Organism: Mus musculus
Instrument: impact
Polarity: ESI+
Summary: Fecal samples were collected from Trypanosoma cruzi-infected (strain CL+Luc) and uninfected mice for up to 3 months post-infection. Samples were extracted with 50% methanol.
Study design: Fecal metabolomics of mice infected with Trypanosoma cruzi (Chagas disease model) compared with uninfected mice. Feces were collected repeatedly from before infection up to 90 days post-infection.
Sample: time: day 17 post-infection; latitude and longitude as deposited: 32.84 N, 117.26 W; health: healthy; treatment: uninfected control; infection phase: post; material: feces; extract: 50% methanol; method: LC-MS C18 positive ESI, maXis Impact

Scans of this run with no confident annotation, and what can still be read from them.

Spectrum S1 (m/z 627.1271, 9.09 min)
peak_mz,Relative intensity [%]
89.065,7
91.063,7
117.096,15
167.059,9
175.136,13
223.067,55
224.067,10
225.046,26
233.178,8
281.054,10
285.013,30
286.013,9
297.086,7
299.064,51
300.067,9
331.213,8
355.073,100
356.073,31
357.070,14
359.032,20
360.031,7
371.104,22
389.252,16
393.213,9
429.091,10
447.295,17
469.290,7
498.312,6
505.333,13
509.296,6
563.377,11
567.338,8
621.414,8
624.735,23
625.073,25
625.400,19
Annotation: Reads as siloxane background ion. Estimated probability 0.95.

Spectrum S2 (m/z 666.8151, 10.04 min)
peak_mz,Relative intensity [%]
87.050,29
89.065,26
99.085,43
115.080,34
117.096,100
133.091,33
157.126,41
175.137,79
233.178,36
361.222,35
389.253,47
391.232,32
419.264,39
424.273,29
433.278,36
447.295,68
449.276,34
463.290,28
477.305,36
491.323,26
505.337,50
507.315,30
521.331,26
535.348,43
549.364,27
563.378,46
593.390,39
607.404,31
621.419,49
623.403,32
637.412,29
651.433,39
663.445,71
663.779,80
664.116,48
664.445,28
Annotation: Reads as inorganic or metal-containing ion. A better scan would help confirm this. Estimated probability 0.69.

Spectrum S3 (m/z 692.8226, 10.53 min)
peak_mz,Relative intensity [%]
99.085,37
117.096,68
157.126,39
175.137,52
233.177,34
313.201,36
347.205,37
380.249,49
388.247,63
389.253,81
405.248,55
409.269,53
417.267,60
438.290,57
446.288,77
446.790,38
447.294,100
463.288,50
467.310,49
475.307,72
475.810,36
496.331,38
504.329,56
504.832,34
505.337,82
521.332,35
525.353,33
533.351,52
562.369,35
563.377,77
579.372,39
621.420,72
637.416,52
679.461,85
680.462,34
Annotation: Reads as inorganic or metal-containing ion. A better scan would help confirm this. Estimated probability 0.53.

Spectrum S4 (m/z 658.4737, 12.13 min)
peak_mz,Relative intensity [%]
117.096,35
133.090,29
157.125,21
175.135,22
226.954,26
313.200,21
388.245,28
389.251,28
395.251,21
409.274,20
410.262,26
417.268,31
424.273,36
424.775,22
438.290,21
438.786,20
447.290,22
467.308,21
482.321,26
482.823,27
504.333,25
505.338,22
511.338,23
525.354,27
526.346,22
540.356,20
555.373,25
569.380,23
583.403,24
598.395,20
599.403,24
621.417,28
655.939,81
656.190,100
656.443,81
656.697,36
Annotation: Neutral losses: C3H9N to 599.403. No formula scored well. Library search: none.

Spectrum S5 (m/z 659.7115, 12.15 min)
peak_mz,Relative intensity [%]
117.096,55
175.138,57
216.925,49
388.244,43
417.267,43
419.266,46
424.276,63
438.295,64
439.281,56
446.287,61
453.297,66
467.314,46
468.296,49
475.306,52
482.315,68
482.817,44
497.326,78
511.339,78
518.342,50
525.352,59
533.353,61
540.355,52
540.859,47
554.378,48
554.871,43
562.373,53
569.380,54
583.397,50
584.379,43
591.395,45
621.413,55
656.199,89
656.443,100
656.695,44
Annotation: Reads as inorganic or metal-containing ion. A better scan would help confirm this. Estimated probability 0.69.
